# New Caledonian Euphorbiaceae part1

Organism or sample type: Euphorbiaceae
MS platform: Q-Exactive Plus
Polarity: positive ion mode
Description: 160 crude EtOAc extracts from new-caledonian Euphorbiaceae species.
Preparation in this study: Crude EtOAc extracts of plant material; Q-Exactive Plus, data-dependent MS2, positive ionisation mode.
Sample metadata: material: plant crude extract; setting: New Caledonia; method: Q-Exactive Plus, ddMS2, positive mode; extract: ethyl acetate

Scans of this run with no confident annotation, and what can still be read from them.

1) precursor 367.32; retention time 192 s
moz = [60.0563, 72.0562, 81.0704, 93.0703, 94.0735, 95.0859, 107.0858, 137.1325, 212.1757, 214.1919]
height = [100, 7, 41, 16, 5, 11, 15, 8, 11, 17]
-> Low-mass fragments fit 137.1325 C10H17+, 107.0858 C8H11+, 95.0859 C7H11+, 93.0703 C7H9+, 81.0704 C6H9+.

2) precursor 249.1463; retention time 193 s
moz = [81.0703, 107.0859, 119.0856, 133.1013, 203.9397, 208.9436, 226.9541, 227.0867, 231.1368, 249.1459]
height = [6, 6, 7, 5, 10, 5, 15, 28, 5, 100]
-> Low-mass fragments fit 107.0859 C8H11+, 81.0703 C6H9+.

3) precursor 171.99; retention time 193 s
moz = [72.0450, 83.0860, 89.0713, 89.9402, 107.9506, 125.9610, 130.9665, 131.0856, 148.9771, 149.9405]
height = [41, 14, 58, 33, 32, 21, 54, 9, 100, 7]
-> Likely inorganic or metal-containing ion. Estimated probability 0.80.

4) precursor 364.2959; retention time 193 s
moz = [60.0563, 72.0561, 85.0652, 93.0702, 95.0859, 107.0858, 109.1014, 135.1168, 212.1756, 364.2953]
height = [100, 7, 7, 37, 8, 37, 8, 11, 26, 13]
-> Low-mass fragments fit 109.1014 C8H13+, 107.0858 C8H11+, 95.0859 C7H11+, 93.0702 C7H9+, 85.0652 C5H9O+.

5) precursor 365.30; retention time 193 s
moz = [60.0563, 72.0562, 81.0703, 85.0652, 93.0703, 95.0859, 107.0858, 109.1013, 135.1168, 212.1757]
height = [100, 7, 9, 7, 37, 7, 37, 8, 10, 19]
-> Tentative composition C21H38N3O2+. The selected precursor is its M+1 isotope peak. Estimated probability 0.80.

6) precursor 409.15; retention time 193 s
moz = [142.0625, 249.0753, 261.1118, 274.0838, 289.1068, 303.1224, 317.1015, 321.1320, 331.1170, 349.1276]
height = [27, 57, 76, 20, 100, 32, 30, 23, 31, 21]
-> No annotation.

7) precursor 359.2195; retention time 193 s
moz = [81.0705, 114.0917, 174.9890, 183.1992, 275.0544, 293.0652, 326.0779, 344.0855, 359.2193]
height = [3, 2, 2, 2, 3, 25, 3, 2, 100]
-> Low-mass fragments fit 114.0917 C6H12NO+, 81.0705 C6H9+.

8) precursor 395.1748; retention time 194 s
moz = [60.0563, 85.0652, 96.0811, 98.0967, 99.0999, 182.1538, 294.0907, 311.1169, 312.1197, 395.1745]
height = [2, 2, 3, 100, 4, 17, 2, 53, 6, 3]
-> Low-mass fragments fit 98.0967 C6H12N+.

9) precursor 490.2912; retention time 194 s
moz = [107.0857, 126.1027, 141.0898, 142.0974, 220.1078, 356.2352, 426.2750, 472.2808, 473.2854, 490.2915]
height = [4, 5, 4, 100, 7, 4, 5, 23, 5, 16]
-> Low-mass fragments fit 142.0974 C6H12N3O+, 126.1027 C6H12N3+.

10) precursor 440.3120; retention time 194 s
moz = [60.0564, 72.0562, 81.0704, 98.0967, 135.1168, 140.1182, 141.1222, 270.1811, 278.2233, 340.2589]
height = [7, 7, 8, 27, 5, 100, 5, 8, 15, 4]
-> Low-mass fragments fit 140.1182 C7H14N3+, 98.0967 C6H12N+, 81.0704 C6H9+.

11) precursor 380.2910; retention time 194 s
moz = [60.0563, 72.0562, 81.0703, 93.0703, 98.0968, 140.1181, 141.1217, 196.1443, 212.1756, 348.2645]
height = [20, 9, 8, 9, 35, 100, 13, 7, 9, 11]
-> Low-mass fragments fit 140.1181 C7H14N3+, 98.0968 C6H12N+, 93.0703 C7H9+, 81.0703 C6H9+.

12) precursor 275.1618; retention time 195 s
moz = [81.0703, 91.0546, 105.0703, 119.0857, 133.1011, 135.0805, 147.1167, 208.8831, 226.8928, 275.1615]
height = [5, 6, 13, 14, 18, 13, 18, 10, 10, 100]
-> Low-mass fragments fit 147.1167 C11H15+, 135.0805 C9H11O+, 133.1011 C10H13+, 119.0857 C9H11+, 105.0703 C8H9+, 91.0546 C7H7+, 81.0703 C6H9+. Commonly read as 91.0546 (benzyl or tropylium), though other structures fit.

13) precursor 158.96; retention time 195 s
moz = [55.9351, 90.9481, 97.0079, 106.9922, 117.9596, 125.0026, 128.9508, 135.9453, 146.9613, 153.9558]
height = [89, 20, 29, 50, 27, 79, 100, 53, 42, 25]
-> Likely inorganic or metal-containing ion. Estimated probability 0.80.

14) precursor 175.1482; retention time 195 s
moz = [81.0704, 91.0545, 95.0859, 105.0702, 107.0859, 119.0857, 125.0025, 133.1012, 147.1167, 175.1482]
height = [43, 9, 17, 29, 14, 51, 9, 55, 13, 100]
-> Low-mass fragments fit 147.1167 C11H15+, 133.1012 C10H13+, 119.0857 C9H11+, 107.0859 C8H11+, 105.0702 C8H9+, 95.0859 C7H11+, 91.0545 C7H7+, 81.0704 C6H9+. Commonly read as 91.0545 (benzyl or tropylium), though other structures fit.

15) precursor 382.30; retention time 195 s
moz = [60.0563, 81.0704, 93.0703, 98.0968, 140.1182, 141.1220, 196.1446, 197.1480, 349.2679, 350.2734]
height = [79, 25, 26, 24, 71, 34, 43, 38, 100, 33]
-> Low-mass fragments fit 140.1182 C7H14N3+, 98.0968 C6H12N+, 93.0703 C7H9+, 81.0704 C6H9+.

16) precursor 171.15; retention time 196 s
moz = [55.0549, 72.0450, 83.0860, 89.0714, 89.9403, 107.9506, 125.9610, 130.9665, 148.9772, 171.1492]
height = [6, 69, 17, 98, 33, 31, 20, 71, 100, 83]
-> Low-mass fragments fit 89.0714 C3H9N2O+, 83.0860 C6H11+, 72.0450 C3H6NO+, 55.0549 C4H7+.

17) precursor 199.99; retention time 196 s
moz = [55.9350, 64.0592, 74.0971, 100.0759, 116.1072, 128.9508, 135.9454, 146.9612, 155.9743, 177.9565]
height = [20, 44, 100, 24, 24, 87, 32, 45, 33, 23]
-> Reads as iron adduct ion (FeC4H13O3Cl+). Estimated probability 0.94.

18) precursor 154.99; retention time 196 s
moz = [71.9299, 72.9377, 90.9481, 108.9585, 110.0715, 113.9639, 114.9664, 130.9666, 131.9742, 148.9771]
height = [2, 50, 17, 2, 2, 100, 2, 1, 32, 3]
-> Likely inorganic or metal-containing ion. Estimated probability 0.80.

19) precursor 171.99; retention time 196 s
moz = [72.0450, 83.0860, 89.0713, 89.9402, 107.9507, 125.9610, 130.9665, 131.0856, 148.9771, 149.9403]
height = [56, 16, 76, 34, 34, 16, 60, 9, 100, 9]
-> Likely inorganic or metal-containing ion. Estimated probability 0.80.

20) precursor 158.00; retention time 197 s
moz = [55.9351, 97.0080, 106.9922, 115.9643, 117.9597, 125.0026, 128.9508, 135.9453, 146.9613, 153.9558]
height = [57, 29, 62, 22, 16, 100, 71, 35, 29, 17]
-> Likely inorganic or metal-containing ion. Estimated probability 0.80.

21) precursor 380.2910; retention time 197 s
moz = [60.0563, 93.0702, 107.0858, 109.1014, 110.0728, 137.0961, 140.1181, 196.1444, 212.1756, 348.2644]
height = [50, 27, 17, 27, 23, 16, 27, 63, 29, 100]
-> Low-mass fragments fit 140.1181 C7H14N3+, 137.0961 C9H13O+, 109.1014 C8H13+, 107.0858 C8H11+, 93.0702 C7H9+.

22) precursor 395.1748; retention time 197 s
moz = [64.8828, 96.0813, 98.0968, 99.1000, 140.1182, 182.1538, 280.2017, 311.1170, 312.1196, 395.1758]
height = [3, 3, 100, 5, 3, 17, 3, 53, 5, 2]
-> Low-mass fragments fit 98.0968 C6H12N+.

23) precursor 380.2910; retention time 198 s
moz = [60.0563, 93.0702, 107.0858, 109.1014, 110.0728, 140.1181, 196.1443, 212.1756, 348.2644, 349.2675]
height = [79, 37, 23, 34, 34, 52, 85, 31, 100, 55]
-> Low-mass fragments fit 140.1181 C7H14N3+, 109.1014 C8H13+, 107.0858 C8H11+, 93.0702 C7H9+.

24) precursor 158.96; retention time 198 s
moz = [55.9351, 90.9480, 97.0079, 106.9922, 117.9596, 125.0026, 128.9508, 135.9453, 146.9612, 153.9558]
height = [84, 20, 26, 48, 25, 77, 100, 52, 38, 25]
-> Likely inorganic or metal-containing ion. Estimated probability 0.80.

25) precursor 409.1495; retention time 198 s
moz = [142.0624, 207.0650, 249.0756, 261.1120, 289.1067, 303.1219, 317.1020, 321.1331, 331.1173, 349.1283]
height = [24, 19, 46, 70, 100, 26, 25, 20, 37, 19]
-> Unassigned.

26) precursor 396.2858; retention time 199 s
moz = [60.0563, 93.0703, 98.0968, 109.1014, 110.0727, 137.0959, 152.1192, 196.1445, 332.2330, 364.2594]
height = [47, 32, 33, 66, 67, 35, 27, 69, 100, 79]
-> Low-mass fragments fit 109.1014 C8H13+, 98.0968 C6H12N+, 93.0703 C7H9+.

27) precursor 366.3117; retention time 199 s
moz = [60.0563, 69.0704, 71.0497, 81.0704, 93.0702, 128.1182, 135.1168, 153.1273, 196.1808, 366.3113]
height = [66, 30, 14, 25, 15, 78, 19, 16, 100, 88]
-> Low-mass fragments fit 128.1182 C6H14N3+, 93.0702 C7H9+, 81.0704 C6H9+, 71.0497 C4H7O+, 69.0704 C5H9+.

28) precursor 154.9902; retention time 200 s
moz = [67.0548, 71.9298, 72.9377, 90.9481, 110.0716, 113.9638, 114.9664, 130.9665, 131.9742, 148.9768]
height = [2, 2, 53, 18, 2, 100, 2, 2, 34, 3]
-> Likely inorganic or metal-containing ion. Estimated probability 0.80.

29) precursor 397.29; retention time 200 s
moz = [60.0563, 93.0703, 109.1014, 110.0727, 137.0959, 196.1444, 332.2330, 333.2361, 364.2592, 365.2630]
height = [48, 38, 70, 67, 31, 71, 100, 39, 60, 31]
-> Low-mass fragments fit 109.1014 C8H13+, 93.0703 C7H9+.

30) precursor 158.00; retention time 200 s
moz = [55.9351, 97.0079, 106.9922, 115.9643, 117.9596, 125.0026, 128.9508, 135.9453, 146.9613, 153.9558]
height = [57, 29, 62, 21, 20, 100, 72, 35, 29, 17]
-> Likely inorganic or metal-containing ion. Estimated probability 0.80.

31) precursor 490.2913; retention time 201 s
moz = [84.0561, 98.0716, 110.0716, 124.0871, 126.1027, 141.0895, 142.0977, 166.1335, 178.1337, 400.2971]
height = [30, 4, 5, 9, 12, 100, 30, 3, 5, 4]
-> Low-mass fragments fit 142.0977 C6H12N3O+, 126.1027 C6H12N3+, 124.0871 C6H10N3+, 110.0716 C5H8N3+.

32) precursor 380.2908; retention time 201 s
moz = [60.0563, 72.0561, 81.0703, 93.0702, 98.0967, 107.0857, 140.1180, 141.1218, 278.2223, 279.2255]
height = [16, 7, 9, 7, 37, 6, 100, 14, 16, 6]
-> Low-mass fragments fit 140.1180 C7H14N3+, 107.0857 C8H11+, 98.0967 C6H12N+, 93.0702 C7H9+, 81.0703 C6H9+.

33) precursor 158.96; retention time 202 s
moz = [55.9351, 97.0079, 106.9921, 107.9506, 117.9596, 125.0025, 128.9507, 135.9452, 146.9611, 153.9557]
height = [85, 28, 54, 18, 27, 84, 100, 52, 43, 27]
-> Likely inorganic or metal-containing ion. Estimated probability 0.80.

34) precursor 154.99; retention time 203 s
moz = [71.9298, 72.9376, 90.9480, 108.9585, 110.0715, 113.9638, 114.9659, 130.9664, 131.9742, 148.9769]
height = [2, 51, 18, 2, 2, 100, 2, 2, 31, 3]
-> Likely inorganic or metal-containing ion. Estimated probability 0.80.
